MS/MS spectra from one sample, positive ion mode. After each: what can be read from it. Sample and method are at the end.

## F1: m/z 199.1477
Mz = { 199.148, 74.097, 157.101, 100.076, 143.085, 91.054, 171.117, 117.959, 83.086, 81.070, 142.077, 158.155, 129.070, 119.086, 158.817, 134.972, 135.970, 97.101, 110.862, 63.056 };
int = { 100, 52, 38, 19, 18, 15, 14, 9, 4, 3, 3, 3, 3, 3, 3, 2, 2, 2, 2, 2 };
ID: Best ion formula, uncertain: C15H19+. RT 384 s.
Annotated peaks: 199.148 precursor; 171.117 C13H15+ (loss of C2H4); 157.101 C12H13+ (loss of C3H6); 143.085 C11H11+ (loss of C4H8); 129.070 C10H9+ (loss of C5H10); 119.086 C9H11+ (loss of C6H8); 91.054 C7H7+ (loss of C8H12); 83.086 C6H11+ (loss of C9H8); 81.070 C6H9+ (loss of C9H10)

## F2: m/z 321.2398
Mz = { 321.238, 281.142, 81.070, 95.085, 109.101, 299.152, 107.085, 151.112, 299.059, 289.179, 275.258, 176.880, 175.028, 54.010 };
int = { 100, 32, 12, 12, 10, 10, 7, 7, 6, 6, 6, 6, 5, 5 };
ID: The ion is C18H34NaO3+. This ion alone may not settle the call. RT 387 s.

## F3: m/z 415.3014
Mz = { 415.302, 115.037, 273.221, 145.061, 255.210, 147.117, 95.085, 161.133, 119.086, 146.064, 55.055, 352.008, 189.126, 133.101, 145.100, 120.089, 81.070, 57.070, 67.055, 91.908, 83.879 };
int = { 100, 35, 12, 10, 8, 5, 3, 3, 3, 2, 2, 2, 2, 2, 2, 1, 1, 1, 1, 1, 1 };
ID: Low-mass fragments fit 161.133 C12H17+, 147.117 C11H15+, 145.061 C5H9N2O3+, 119.086 C9H11+, 95.085 C7H11+, 55.055 C4H7+. Formula: undetermined. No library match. RT 384 s.

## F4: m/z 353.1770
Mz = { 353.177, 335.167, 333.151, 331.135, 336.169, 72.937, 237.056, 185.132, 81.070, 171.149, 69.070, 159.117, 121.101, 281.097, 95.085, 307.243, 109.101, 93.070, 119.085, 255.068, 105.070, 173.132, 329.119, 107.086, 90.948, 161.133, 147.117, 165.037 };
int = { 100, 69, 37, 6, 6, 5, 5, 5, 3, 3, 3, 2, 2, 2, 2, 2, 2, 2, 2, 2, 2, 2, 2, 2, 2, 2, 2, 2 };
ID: The ion is C20H22FN4O+. This scan alone may not settle the call. RT 388 s.
Annotated peaks: 353.177 precursor; 335.167 C20H20FN4+ (loss of H2O); 237.056 C13H6FN4+ (loss of C7H16O); 185.132 C14H17+ (loss of C6H5FN4O)

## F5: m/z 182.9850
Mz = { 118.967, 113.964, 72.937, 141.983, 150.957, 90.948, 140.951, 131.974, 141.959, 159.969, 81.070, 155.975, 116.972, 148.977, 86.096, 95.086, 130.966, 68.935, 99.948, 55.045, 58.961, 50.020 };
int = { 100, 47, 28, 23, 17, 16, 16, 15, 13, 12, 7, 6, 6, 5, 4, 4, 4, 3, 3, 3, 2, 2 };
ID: Likely inorganic or metal-containing ion. RT 377 s.

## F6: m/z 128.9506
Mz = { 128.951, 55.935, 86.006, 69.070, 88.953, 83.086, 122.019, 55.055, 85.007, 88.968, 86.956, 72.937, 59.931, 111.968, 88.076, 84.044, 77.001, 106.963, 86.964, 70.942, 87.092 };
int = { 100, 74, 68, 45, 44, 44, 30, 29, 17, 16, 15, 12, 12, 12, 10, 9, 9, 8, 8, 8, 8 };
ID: Likely inorganic or metal-containing ion. This scan alone may not settle the call. RT 375 s.

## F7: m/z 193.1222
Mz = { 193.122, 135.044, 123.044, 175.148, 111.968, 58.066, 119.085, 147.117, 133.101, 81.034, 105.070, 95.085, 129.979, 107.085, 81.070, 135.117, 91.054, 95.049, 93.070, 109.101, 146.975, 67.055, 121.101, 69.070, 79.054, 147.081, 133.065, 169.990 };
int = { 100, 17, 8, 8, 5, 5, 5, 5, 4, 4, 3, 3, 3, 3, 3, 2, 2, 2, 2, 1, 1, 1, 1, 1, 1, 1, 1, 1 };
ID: Likely formula C12H16O2 ([M+H]+, ion C12H17O2+). RT 371 s.
Annotated peaks: 193.122 precursor; 147.117 C11H15+ (loss of CH2O2); 135.117 C10H15+ (loss of C2H2O2); 135.044 C8H7O2+ (loss of C4H10); 133.101 C10H13+ (loss of C2H4O2); 123.044 C7H7O2+ (loss of C5H10); 121.101 C9H13+ (loss of C3H4O2); 119.085 C9H11+ (loss of C3H6O2); 109.101 C8H13+ (loss of C4H4O2); 107.085 C8H11+ (loss of C4H6O2); 105.070 C8H9+ (loss of C4H8O2); 95.085 C7H11+ (loss of C5H6O2); 95.049 C6H7O+ (loss of C6H10O); 93.070 C7H9+ (loss of C5H8O2); 91.054 C7H7+ (loss of C5H10O2); 81.070 C6H9+ (loss of C6H8O2); 81.034 C5H5O+ (loss of C7H12O); 79.054 C6H7+ (loss of C6H10O2); 69.070 C5H9+ (loss of C7H8O2); 67.055 C5H7+ (loss of C7H10O2)

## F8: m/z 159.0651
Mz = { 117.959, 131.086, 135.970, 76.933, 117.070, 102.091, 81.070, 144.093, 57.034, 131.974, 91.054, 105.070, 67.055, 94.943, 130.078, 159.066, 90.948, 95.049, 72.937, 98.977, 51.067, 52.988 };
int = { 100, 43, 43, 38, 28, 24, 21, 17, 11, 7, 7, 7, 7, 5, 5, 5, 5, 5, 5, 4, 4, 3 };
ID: Likely inorganic or metal-containing ion. This scan alone may not settle the call. RT 374 s.

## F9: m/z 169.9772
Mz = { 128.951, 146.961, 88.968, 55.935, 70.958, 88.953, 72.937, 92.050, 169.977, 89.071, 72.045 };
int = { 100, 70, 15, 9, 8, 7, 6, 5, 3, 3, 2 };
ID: Likely inorganic or metal-containing ion. RT 370 s.

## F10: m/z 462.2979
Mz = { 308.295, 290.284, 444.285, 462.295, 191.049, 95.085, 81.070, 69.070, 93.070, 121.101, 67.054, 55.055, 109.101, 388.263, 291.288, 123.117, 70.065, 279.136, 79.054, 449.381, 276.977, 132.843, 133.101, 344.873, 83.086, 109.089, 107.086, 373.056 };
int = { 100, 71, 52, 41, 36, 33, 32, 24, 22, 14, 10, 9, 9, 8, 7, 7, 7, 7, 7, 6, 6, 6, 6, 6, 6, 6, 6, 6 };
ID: Likely the lipid LPE O-18:3 (C23H44NO6P, [M+H]+). RT 370 s.
Annotated peaks: 462.295 precursor; 308.295 C20H38NO+ (loss of C3H7O5P); 290.284 C20H36N+ (loss of C3H9O6P); 279.136 C12H24O5P+ (loss of C11H21NO); 133.101 C10H13+; 123.117 C9H15+; 121.101 C9H13+; 109.101 C8H13+; 107.086 C8H11+; 95.085 C7H11+; 93.070 C7H9+; 83.086 C6H11+; 81.070 C6H9+; 79.054 C6H7+; 70.065 C4H8N+; 69.070 C5H9+; 67.054 C5H7+; 55.055 C4H7+

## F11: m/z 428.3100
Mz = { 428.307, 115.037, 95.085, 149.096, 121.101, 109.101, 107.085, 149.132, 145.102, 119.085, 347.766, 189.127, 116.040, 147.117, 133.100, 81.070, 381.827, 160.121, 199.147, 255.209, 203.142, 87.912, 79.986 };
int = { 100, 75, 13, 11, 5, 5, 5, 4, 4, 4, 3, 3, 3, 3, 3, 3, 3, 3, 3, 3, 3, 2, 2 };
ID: Low-mass fragments fit 149.132 C11H17+, 145.102 C11H13+, 121.101 C9H13+, 119.085 C9H11+, 109.101 C8H13+, 107.085 C8H11+, 95.085 C7H11+. Formula: undetermined. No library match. RT 381 s.

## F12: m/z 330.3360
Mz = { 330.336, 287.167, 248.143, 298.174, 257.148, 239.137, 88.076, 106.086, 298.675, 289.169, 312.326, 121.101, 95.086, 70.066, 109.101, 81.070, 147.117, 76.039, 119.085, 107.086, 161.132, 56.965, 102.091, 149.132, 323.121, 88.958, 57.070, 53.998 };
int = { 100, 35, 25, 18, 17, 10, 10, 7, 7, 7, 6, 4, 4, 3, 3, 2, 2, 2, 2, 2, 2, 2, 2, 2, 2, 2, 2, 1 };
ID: Best ion formula, uncertain: C20H44NO2+. RT 385 s.

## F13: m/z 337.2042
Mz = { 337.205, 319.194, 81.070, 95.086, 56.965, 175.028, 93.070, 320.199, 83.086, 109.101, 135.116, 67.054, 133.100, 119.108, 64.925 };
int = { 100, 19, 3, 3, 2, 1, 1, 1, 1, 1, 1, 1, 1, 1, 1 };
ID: Mass differences fit H2O to 319.194. Low-mass fragments fit 109.101 C8H13+, 95.086 C7H11+, 93.070 C7H9+, 83.086 C6H11+, 81.070 C6H9+, 67.054 C5H7+. Formula candidates: C16H33O5S+, score 0.18. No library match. RT 388 s.

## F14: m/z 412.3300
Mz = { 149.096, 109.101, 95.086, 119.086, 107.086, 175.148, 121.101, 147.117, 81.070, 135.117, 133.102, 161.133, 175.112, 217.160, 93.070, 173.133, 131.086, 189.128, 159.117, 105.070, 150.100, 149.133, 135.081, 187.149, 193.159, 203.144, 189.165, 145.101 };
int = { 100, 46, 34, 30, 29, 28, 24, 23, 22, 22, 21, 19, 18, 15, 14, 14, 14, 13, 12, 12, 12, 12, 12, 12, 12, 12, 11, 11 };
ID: Low-mass fragments fit 159.117 C12H15+, 149.133 C11H17+, 149.096 C10H13O+, 147.117 C11H15+, 145.101 C11H13+, 135.117 C10H15+, 133.102 C10H13+, 131.086 C10H11+, 121.101 C9H13+, 119.086 C9H11+, 109.101 C8H13+, 107.086 C8H11+, 105.070 C8H9+, 95.086 C7H11+, 93.070 C7H9+, 81.070 C6H9+. Formula: undetermined. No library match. RT 370 s.

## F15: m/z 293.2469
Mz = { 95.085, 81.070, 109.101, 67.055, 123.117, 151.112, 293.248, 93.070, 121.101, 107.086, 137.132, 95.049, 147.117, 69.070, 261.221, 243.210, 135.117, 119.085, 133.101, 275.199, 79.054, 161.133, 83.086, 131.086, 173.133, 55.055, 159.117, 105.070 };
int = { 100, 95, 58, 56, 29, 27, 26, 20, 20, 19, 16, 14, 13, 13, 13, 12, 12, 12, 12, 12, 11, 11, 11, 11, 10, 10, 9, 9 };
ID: Tentatively the lipid FA 18:3 methyl ester (C19H32O2, [M+H]+). RT 375 s.
Annotated peaks: 293.248 precursor; 261.221 C18H29O+ (loss of CH4O); 243.210 C18H27+ (loss of CH6O2); 161.133 C12H17+ (loss of C7H16O2); 159.117 C12H15+ (loss of C7H18O2); 151.112 C10H15O+ (loss of C9H18O); 147.117 C11H15+ (loss of C8H18O2); 137.132 C10H17+ (loss of C9H16O2); 135.117 C10H15+ (loss of C9H18O2); 133.101 C10H13+ (loss of C9H20O2); 131.086 C10H11+ (loss of C9H22O2); 123.117 C9H15+ (loss of C10H18O2); 121.101 C9H13+ (loss of C10H20O2); 119.085 C9H11+ (loss of C10H22O2); 109.101 C8H13+ (loss of C11H20O2); 107.086 C8H11+ (loss of C11H22O2); 105.070 C8H9+ (loss of C11H24O2); 95.085 C7H11+ (loss of C12H22O2); 95.049 C6H7O+ (loss of C13H26O); 93.070 C7H9+; 83.086 C6H11+; 81.070 C6H9+; 79.054 C6H7+; 69.070 C5H9+; 67.055 C5H7+; 55.055 C4H7+

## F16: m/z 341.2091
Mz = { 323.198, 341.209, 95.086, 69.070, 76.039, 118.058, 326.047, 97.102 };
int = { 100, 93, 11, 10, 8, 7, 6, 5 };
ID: Best ion formula, uncertain: C20H30NaO3+. RT 372 s.
Annotated peaks: 341.209 precursor; 323.198 C20H28NaO2+ (loss of H2O); 97.102 C7H13+; 95.086 C7H11+; 69.070 C5H9+

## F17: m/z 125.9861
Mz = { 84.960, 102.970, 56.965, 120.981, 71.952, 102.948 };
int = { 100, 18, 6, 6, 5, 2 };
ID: Likely calcium adduct ion: CaC3H4NO2+. RT 377 s.

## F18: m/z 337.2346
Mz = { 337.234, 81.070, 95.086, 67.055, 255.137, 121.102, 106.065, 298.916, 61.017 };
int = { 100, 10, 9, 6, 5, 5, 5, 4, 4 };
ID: Best ion formula, uncertain: C18H34NaO4+. RT 381 s.
Chance of each structure for C18H34O4 [M+Na]+: 11-acetyloxyhexadecanoic acid, CCCCCC(CCCCCCCCCC(=O)O)OC(C)=O: 11%; 8-hydroxy-8-(3-octyloxiran-2-yl)octanoic acid, CCCCCCCCC1OC1C(O)CCCCCCC(=O)O: 3%; 18-hydroxy-(9,10)-epoxy-octadecanoate, O=C(O)CCCCCCCC1OC1CCCCCCCCO: 3%; 8-[3-(2-hydroxyoctyl)oxiran-2-yl]octanoic acid, CCCCCCC(O)CC1OC1CCCCCCCC(=O)O: 3%; none of these: 80%
Annotated peaks: 337.234 precursor; 121.102 C9H13+; 95.086 C7H11+; 81.070 C6H9+; 67.055 C5H7+

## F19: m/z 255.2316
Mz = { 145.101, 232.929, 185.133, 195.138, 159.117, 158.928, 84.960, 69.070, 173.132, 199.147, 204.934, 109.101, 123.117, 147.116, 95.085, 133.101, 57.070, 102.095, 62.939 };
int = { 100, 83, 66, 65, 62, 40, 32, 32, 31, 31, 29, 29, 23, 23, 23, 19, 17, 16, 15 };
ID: Best ion formula, uncertain: C16H31O2+. This scan alone may not settle the call. Some main peaks are unassigned, so the spectrum may be mixed. RT 371 s.

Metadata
Species: Mus musculus
MS platform: Q Exactive
Method: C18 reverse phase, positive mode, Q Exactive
Material: stool
Latitude and longitude as deposited: 42.06 N, 87.67 W
Sleep: sleep deprivation
Treatment: BBS (control)
Strain: C57BL/6N
Time: surgery
Extract: methanol-water (1:1)
Study: ONR Primary - Stool
Accession: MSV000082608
